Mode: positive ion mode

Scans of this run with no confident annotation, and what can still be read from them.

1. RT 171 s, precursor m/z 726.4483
89.0597 (2315) <C4H9O2+> / 90.0640 (254) / 133.0863 (3176) <C6H13O3+> / 134.0863 (306) / 145.0818 (301) / 177.1136 (1520) <C11H15NO+•> / 189.1127 (353) <C9H17O4+> / 191.1060 (226) <C12H15O2+> / 221.1393 (296) / 233.1398 (522) / 295.1808 (334) / 383.2214 (240) <C24H31O4+> / 709.4210 (5248) <C31H65O17+ (loss of NH3)> / 710.4193 (786) / 711.4269 (372) / 723.3982 (344) / 724.3932 (315) / 726.4481 (9999) <precursor>
Ion formula probably C31H68NO17+. This ion alone may not settle the call. Confidence 0.76.

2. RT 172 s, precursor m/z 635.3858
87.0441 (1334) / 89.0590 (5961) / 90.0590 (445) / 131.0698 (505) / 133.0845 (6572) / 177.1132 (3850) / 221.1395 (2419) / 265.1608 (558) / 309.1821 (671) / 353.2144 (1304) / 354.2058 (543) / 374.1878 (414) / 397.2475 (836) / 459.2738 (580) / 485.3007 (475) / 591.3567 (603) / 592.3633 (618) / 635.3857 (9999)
Ion formula probably C28H59O15+. This scan alone may not settle the call.

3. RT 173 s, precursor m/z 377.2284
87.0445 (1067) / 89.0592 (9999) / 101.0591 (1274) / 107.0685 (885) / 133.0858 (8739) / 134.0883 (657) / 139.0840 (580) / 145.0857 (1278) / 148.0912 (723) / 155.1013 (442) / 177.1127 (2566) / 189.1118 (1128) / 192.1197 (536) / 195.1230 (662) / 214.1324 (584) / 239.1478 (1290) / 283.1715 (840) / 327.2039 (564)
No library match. Tentative formulas, best first: C17H33N2O7+, score 0.32. Small ions: 145.0857 C7H13O3+, 133.0858 C6H13O3+, 89.0592 C4H9O2+, 87.0445 C4H7O2+. Often a marker: 133.0858 (polyethylene glycol unit), 89.0592 (polyethylene glycol unit); isomers are possible.

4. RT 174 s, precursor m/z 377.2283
87.0441 (649) <C4H7O2+> / 89.0595 (9999) <C4H9O2+> / 101.0589 (1720) <C5H9O2+> / 133.0856 (8954) <C6H13O3+> / 139.0851 (1171) / 145.0867 (1357) / 161.0991 (1260) / 170.1031 (681) / 171.1001 (668) / 177.1116 (3623) <C8H17O4+> / 183.1121 (666) <C9H15N2O2+ (loss of C8H18O5)> / 189.1113 (2629) <C9H17O4+ (loss of C8H16N2O3)> / 192.1159 (605) / 221.1396 (676) / 239.1487 (758) <C10H23O6+ (loss of C7H10N2O)> / 283.1763 (745) / 371.2274 (702) / 377.2261 (657) <precursor>
Ion formula probably C17H33N2O7+. The call may need more than this one scan. Confidence 0.63.

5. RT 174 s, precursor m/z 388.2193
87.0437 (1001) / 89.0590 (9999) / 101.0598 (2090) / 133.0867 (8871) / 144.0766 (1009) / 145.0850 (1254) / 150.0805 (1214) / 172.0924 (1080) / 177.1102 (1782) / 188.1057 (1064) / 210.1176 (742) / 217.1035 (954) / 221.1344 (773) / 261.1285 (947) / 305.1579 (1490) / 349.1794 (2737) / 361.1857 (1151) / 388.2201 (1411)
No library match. No formula scored well. Small ions: 144.0766 C5H10N3O2+, 101.0598 C5H9O2+, 89.0590 C4H9O2+, 87.0437 C4H7O2+. Often a marker: 89.0590 (polyethylene glycol unit); isomers are possible.

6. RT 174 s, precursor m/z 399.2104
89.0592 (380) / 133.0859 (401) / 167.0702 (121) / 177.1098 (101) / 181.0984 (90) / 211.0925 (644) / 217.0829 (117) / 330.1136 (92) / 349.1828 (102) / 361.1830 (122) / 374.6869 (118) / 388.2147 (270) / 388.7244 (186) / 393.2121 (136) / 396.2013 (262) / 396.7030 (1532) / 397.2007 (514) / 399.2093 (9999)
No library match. No formula scored well. Small ions: 133.0859 C6H13O3+, 89.0592 C4H9O2+. Often a marker: 133.0859 (polyethylene glycol unit), 89.0592 (polyethylene glycol unit); isomers are possible.

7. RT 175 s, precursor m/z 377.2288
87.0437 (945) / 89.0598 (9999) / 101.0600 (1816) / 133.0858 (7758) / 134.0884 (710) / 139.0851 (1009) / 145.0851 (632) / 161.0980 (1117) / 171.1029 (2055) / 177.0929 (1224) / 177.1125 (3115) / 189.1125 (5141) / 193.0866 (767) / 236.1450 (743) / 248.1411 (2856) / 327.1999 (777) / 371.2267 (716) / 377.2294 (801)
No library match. Tentative formulas, best first: C17H33N2O7+, score 0.09. Small ions: 133.0858 C6H13O3+, 101.0600 C5H9O2+, 89.0598 C4H9O2+, 87.0437 C4H7O2+. Often a marker: 133.0858 (polyethylene glycol unit), 89.0598 (polyethylene glycol unit); isomers are possible.

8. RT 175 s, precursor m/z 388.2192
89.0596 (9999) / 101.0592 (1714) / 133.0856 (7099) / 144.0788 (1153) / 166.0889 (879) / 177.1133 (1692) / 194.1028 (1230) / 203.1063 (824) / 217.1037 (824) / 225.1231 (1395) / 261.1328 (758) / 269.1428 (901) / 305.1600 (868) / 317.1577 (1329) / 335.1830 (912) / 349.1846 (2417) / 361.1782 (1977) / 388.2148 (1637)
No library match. No formula scored well. Small ions: 133.0856 C6H13O3+, 89.0596 C4H9O2+. Often a marker: 133.0856 (polyethylene glycol unit), 89.0596 (polyethylene glycol unit); isomers are possible.

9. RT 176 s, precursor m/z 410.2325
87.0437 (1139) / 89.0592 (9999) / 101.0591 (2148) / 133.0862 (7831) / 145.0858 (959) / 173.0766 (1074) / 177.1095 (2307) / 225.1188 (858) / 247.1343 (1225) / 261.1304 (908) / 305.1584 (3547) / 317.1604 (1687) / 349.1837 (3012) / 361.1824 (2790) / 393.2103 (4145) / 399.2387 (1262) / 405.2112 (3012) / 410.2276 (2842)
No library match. No formula scored well. Small ions: 145.0858 C7H13O3+, 133.0862 C6H13O3+, 89.0592 C4H9O2+, 87.0437 C4H7O2+. Often a marker: 133.0862 (polyethylene glycol unit), 89.0592 (polyethylene glycol unit); isomers are possible.

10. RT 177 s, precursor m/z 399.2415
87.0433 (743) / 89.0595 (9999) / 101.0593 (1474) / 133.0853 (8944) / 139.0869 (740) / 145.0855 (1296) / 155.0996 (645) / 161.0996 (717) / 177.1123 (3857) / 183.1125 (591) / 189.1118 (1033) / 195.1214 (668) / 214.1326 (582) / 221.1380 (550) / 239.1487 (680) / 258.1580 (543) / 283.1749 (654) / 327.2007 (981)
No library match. No formula scored well. Small ions: 145.0855 C7H13O3+, 139.0869 C7H11N2O+, 89.0595 C4H9O2+, 87.0433 C4H7O2+. Often a marker: 89.0595 (polyethylene glycol unit); isomers are possible.

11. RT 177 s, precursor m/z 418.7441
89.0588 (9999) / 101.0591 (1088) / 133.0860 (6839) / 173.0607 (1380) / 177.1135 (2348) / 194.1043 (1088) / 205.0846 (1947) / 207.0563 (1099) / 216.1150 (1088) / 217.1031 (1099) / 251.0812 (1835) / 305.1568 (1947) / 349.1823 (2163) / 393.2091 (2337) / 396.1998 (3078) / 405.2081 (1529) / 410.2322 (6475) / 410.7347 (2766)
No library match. No formula scored well. Small ions: 133.0860 C6H13O3+, 89.0588 C4H9O2+. Often a marker: 133.0860 (polyethylene glycol unit), 89.0588 (polyethylene glycol unit); isomers are possible.

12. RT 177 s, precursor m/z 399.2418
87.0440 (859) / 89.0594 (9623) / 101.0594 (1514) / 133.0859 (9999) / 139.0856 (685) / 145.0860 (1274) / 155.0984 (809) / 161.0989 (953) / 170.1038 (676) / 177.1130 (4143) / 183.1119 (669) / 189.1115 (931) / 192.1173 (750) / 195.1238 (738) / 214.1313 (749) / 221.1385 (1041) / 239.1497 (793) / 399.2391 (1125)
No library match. No formula scored well. Small ions: 145.0860 C7H13O3+, 133.0859 C6H13O3+, 101.0594 C5H9O2+, 89.0594 C4H9O2+, 87.0440 C4H7O2+. Often a marker: 133.0859 (polyethylene glycol unit), 89.0594 (polyethylene glycol unit); isomers are possible.

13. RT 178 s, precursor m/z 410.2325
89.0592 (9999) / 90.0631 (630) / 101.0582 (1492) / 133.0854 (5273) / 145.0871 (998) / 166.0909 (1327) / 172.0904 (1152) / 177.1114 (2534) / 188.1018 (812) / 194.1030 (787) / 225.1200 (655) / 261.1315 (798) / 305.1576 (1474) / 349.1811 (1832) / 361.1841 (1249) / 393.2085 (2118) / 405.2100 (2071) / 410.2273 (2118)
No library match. Tentative formulas, best first: C17H36N3O6S+, score 0.17. Small ions: 89.0592 C4H9O2+. Often a marker: 89.0592 (polyethylene glycol unit); isomers are possible.

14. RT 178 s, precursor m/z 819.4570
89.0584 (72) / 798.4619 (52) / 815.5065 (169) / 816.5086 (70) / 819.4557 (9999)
Ion formula probably C35H72NaO19+. This ion alone may not settle the call.

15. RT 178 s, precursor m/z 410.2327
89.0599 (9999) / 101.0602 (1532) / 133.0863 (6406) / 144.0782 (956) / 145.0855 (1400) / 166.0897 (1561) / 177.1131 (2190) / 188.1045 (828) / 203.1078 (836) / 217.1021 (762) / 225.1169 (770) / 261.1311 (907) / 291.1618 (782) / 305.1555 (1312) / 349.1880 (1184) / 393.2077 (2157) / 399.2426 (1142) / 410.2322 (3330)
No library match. No formula scored well. Small ions: 145.0855 C7H13O3+, 133.0863 C6H13O3+, 101.0602 C5H9O2+, 89.0599 C4H9O2+. Often a marker: 133.0863 (polyethylene glycol unit), 89.0599 (polyethylene glycol unit); isomers are possible.
